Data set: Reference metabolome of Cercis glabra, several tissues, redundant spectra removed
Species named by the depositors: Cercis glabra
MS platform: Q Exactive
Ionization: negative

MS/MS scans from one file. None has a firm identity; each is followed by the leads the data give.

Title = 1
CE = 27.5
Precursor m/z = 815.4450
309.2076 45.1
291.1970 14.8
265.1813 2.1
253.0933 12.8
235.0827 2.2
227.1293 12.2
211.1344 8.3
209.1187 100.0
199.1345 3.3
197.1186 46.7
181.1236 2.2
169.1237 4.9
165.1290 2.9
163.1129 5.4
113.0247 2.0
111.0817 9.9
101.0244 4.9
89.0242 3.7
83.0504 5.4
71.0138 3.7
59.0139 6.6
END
Small ions: 163.1129 C11H15O-, 111.0817 C7H11O-, 83.0504 C5H7O-, 59.0139 C2H3O2-.

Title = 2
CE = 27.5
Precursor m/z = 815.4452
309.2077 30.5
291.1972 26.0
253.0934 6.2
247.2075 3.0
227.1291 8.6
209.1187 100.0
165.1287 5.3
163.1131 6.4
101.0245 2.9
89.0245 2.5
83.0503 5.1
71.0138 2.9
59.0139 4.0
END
Small ions: 165.1287 C11H17O-, 163.1131 C11H15O-, 83.0503 C5H7O-.

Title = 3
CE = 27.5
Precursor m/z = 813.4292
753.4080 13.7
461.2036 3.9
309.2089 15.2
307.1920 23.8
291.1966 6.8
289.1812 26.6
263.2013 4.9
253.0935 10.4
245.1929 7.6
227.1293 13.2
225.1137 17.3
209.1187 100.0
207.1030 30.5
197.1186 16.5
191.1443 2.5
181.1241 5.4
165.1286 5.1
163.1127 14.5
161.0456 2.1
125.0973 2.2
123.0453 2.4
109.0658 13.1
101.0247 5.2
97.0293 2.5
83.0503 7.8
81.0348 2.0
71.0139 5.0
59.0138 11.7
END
Best ion formula, uncertain: C41H65O16-.
Peaks:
- 59.0138 = C2H3O2-
- 71.0139 = C3H3O2-
- 83.0503 = C5H7O-
- 101.0247 = C4H5O3-
- 109.0658 = C7H9O-
- 163.1127 = C11H15O-
- 165.1286 = C11H17O-
- 181.1241 = C11H17O2-
- 197.1186 = C11H17O3-
- 207.1030 = C12H15O3-
- 209.1187 = C12H17O3-
- 225.1137 = C12H17O4-
- 227.1293 = C12H19O4-
- 253.0935 = C9H17O8-
- 263.2013 = C17H27O2-
- 289.1812 = C18H25O3-
- 291.1966 = C18H27O3-
- 307.1920 = C18H27O4-
- 753.4080 = C39H61O14-

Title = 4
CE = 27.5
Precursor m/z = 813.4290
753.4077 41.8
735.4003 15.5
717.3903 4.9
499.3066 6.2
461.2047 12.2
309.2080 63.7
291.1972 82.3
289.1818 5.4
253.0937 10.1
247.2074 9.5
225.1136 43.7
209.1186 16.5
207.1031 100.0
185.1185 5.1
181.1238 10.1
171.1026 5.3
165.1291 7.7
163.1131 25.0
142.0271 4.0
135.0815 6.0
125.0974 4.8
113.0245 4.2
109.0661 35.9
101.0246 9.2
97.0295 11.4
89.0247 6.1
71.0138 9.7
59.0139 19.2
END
Best ion formula, uncertain: C41H65O16-.
Peaks:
- 59.0139 = C2H3O2-
- 71.0138 = C3H3O2-
- 89.0247 = C3H5O3-
- 97.0295 = C5H5O2-
- 101.0246 = C4H5O3-
- 109.0661 = C7H9O-
- 113.0245 = C5H5O3-
- 125.0974 = C8H13O-
- 135.0815 = C9H11O-
- 163.1131 = C11H15O-
- 165.1291 = C11H17O-
- 171.1026 = C9H15O3-
- 181.1238 = C11H17O2-
- 185.1185 = C10H17O3-
- 207.1031 = C12H15O3-
- 209.1186 = C12H17O3-
- 225.1136 = C12H17O4-
- 247.2074 = C17H27O-
- 253.0937 = C9H17O8-
- 289.1818 = C18H25O3-
- 291.1972 = C18H27O3-
- 309.2080 = C18H29O4-
- 461.2047 = C21H33O11-
- 499.3066 = C30H43O6-
- 753.4077 = C39H61O14-

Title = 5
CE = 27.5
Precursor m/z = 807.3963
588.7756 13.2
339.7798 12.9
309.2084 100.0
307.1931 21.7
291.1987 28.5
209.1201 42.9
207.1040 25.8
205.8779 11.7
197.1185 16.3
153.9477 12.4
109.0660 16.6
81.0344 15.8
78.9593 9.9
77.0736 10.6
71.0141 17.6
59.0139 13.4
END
Small ions: 109.0660 C7H9O-, 71.0141 C3H3O2-, 59.0139 C2H3O2-.

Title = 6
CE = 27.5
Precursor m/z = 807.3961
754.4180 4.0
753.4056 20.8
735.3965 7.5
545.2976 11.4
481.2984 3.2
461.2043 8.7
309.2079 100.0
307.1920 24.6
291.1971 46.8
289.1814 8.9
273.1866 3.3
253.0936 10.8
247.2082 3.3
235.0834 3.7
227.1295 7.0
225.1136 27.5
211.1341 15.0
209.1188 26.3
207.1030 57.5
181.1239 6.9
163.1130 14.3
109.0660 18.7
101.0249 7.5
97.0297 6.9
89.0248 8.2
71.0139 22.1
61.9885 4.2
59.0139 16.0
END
Small ions: 163.1130 C11H15O-, 109.0660 C7H9O-, 101.0249 C4H5O3-, 97.0297 C5H5O2-, 89.0248 C3H5O3-, 71.0139 C3H3O2-, 59.0139 C2H3O2-.

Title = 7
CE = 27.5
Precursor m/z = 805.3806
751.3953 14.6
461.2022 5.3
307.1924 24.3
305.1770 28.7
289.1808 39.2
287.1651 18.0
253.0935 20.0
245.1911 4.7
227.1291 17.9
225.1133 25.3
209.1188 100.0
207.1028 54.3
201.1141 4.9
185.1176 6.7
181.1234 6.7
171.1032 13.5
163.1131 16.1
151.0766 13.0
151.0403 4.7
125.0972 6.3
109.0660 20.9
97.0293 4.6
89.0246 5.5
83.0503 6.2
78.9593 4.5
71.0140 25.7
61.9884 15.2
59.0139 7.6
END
Small ions: 171.1032 C9H15O3-, 163.1131 C11H15O-, 125.0972 C8H13O-, 109.0660 C7H9O-, 89.0246 C3H5O3-, 83.0503 C5H7O-, 71.0140 C3H3O2-, 59.0139 C2H3O2-.

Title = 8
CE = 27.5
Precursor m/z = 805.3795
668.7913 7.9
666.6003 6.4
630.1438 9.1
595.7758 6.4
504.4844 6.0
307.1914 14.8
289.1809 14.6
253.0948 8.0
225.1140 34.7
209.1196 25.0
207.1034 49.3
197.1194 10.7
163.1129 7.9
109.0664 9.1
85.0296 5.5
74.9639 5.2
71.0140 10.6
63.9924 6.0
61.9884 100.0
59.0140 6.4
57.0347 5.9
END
Small ions: 163.1129 C11H15O-, 109.0664 C7H9O-, 85.0296 C4H5O2-, 71.0140 C3H3O2-, 59.0140 C2H3O2-, 57.0347 C3H5O-.

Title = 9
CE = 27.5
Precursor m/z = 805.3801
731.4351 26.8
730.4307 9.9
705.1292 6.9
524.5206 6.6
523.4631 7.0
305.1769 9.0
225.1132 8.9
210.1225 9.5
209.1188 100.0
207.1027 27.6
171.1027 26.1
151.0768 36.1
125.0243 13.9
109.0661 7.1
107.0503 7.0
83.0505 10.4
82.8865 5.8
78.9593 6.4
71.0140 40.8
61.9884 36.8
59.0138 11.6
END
Small ions: 171.1027 C9H15O3-, 109.0661 C7H9O-, 107.0503 C7H7O-, 83.0505 C5H7O-, 71.0140 C3H3O2-, 59.0138 C2H3O2-.

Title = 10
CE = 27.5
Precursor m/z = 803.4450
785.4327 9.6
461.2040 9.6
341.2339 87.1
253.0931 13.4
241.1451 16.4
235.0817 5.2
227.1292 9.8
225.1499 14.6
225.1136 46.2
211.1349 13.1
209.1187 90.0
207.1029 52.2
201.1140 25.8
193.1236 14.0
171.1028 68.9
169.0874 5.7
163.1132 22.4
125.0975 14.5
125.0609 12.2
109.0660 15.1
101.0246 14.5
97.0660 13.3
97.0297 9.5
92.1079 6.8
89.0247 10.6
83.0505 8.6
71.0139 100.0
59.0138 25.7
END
Best ion formula, uncertain: C40H67O16-.
Peaks:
- 59.0138 = C2H3O2-
- 71.0139 = C3H3O2-
- 83.0505 = C5H7O-
- 89.0247 = C3H5O3-
- 97.0297 = C5H5O2-
- 97.0660 = C6H9O-
- 101.0246 = C4H5O3-
- 109.0660 = C7H9O-
- 125.0609 = C7H9O2-
- 125.0975 = C8H13O-
- 163.1132 = C11H15O-
- 169.0874 = C9H13O3-
- 171.1028 = C9H15O3-
- 193.1236 = C12H17O2-
- 201.1140 = C10H17O4-
- 207.1029 = C12H15O3-
- 209.1187 = C12H17O3-
- 211.1349 = C12H19O3-
- 225.1136 = C12H17O4-
- 225.1499 = C13H21O3-
- 227.1292 = C12H19O4-
- 235.0817 = C9H15O7-
- 241.1451 = C13H21O4-
- 253.0931 = C9H17O8-
- 341.2339 = C19H33O5-
- 461.2040 = C21H33O11-
- 785.4327 = C40H65O15-

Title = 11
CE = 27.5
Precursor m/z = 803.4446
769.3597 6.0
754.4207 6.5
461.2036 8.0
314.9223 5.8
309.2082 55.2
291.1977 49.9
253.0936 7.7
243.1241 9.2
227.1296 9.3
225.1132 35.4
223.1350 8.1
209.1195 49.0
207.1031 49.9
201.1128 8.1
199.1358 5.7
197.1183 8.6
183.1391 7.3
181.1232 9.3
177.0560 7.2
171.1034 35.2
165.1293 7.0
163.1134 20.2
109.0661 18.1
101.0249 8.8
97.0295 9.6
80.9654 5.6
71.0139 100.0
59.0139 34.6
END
Best ion formula, uncertain: C40H67O16-.
Peaks:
- 59.0139 = C2H3O2-
- 71.0139 = C3H3O2-
- 97.0295 = C5H5O2-
- 101.0249 = C4H5O3-
- 109.0661 = C7H9O-
- 163.1134 = C11H15O-
- 165.1293 = C11H17O-
- 171.1034 = C9H15O3-
- 177.0560 = C10H9O3-
- 181.1232 = C11H17O2-
- 183.1391 = C11H19O2-
- 197.1183 = C11H17O3-
- 201.1128 = C10H17O4-
- 207.1031 = C12H15O3-
- 209.1195 = C12H17O3-
- 223.1350 = C13H19O3-
- 225.1132 = C12H17O4-
- 227.1296 = C12H19O4-
- 243.1241 = C12H19O5-
- 253.0936 = C9H17O8-
- 291.1977 = C18H27O3-
- 309.2082 = C18H29O4-
- 461.2036 = C21H33O11-

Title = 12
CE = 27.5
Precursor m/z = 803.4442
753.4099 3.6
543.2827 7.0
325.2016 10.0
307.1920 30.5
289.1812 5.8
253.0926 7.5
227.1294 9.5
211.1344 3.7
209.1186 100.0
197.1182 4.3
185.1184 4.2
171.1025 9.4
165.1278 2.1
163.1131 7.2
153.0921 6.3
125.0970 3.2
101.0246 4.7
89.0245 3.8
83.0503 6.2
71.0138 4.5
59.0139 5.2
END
Small ions: 163.1131 C11H15O-, 83.0503 C5H7O-, 59.0139 C2H3O2-.

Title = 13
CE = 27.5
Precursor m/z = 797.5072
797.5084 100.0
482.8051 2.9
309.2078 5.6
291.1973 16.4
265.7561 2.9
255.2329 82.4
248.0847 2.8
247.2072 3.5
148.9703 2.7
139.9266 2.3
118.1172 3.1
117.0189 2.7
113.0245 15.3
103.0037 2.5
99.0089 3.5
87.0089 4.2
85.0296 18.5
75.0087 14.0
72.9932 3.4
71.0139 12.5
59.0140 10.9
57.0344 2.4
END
Small ions: 113.0245 C5H5O3-, 87.0089 C3H3O3-, 85.0296 C4H5O2-, 75.0087 C2H3O3-, 71.0139 C3H3O2-, 59.0140 C2H3O2-. Possible markers: 113.0245 (hexuronic acid or hexose fragment).

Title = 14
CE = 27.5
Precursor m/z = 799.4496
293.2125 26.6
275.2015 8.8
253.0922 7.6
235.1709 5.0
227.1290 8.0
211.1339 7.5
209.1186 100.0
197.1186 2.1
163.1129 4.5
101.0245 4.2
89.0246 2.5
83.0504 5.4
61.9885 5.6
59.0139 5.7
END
Small ions: 83.0504 C5H7O-, 59.0139 C2H3O2-.

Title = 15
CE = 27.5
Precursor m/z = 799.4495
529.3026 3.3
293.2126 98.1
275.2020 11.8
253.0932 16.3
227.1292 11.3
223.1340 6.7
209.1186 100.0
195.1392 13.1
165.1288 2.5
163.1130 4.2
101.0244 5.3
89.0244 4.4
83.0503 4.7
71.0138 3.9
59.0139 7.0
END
Small ions: 101.0244 C4H5O3-, 59.0139 C2H3O2-.

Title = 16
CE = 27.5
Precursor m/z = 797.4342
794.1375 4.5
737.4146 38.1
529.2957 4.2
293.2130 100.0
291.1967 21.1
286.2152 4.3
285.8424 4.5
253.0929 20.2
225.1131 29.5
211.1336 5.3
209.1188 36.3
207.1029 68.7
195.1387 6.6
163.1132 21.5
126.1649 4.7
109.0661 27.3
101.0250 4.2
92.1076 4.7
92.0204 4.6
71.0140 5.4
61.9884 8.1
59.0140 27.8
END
Neutral losses: C2H4O2 to 737.4146. Small ions: 163.1132 C11H15O-, 109.0661 C7H9O-, 71.0140 C3H3O2-, 59.0140 C2H3O2-.

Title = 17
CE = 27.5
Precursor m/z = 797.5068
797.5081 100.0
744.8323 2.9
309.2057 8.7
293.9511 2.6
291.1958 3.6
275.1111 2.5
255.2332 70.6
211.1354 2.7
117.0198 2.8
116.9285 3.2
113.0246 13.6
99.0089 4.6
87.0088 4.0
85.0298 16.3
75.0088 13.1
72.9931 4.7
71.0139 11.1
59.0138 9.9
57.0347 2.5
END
Small ions: 113.0246 C5H5O3-, 99.0089 C4H3O3-, 87.0088 C3H3O3-, 85.0298 C4H5O2-, 75.0088 C2H3O3-, 72.9931 C2HO3-, 71.0139 C3H3O2-, 59.0138 C2H3O2-. Possible markers: 113.0246 (hexuronic acid or hexose fragment).

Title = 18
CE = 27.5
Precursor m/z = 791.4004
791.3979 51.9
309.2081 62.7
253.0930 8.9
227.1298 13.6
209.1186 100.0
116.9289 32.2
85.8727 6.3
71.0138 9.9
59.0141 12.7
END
Small ions: 71.0138 C3H3O2-, 59.0141 C2H3O2-.

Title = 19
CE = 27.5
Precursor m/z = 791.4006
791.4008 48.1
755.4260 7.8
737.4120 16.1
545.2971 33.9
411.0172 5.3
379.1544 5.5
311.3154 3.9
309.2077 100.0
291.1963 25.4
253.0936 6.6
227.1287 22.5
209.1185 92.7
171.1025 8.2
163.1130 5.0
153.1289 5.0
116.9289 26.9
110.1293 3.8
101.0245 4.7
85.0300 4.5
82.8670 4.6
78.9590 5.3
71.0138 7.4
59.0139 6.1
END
Small ions: 71.0138 C3H3O2-, 59.0139 C2H3O2-.
